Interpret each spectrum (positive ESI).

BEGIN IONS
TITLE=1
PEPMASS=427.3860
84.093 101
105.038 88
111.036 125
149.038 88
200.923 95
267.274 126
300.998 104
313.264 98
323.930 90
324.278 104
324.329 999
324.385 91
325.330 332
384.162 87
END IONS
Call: Formula candidates: C25H51N2O3+ 0.10. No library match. RT = 7.1 min

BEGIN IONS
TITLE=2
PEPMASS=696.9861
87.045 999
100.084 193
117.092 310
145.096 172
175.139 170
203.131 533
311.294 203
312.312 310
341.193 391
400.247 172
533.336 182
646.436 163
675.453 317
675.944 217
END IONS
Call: Low-mass fragments fit 145.096 C6H13N2O2+, 87.045 C4H7O2+. No formula scored well. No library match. RT = 9.4 min

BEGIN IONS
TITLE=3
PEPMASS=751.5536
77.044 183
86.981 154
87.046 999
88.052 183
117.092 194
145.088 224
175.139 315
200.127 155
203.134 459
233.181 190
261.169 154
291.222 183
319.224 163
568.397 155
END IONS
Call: Low-mass fragments fit 117.092 C6H13O2+, 87.046 C4H7O2+. No formula scored well. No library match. RT = 9.7 min

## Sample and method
Instrument: maXis
Run type: blank
Method: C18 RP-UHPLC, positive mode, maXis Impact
Data set: Breast Milk metabolomics - Solvent Screen - take 2
Keywords: human samples, breast milk
MassIVE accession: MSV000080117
